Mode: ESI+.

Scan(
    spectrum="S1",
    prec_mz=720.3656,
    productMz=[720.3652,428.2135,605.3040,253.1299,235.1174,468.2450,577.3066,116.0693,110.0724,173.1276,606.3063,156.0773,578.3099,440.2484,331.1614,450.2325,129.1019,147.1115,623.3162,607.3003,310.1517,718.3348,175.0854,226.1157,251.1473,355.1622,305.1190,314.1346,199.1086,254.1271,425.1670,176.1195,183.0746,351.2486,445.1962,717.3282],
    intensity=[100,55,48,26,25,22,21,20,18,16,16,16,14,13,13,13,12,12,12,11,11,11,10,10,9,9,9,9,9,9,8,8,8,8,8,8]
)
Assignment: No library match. Ranked ion formulas (unconfirmed): C36H54N3O12+ 0.09; C43H50N3O7+ 0.08. Low-mass fragments fit 147.1115 C6H15N2O2+, 116.0693 C5H10NO2+. tR 2.5 min.

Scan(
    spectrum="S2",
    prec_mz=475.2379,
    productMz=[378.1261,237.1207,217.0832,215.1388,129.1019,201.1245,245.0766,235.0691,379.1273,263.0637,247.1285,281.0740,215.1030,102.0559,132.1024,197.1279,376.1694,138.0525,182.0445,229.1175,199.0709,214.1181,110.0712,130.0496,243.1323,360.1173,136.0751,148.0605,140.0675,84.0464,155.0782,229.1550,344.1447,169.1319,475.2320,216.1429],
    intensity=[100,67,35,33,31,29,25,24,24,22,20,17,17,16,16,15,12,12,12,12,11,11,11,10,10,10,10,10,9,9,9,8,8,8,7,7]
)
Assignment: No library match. Formula: undetermined. Low-mass fragments fit 102.0559 C4H8NO2+. tR 2.6 min.

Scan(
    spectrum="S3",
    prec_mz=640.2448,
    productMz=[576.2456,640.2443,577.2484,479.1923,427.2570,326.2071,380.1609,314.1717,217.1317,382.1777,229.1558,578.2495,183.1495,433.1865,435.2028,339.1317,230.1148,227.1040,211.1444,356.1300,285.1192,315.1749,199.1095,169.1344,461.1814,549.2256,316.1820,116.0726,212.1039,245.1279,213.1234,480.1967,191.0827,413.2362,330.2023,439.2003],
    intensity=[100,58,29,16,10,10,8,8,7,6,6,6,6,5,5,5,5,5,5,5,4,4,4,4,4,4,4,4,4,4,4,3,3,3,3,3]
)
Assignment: Peaks explained: 183.1495 C10H19N2O+, 169.1344 C9H17N2O+. Ion C29H39N5NaO8S+, likely [M+Na]+ of C29H39N5O8S; structure open. tR 3.4 min.

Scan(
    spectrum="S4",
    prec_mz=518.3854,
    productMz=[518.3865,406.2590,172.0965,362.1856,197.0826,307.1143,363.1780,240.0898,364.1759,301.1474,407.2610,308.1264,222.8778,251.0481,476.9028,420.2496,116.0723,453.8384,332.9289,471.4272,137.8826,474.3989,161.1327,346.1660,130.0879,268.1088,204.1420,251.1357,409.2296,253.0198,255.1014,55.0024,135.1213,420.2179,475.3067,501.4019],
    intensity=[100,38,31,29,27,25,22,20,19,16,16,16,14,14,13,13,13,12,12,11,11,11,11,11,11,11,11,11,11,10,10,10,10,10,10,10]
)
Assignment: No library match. Formula: undetermined. Mass differences fit CO2 to 474.3989. Low-mass fragments fit 130.0879 C6H12NO2+, 116.0723 C5H10NO2+. tR 8.8 min.

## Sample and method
Source given for the study: environmental samples
Instrument: maXis
Preparation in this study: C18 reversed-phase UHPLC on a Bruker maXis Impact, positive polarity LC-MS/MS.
Material: bacterial isolate
Setting: cave
Dataset: Cave Bacteria Metabolic Profiling
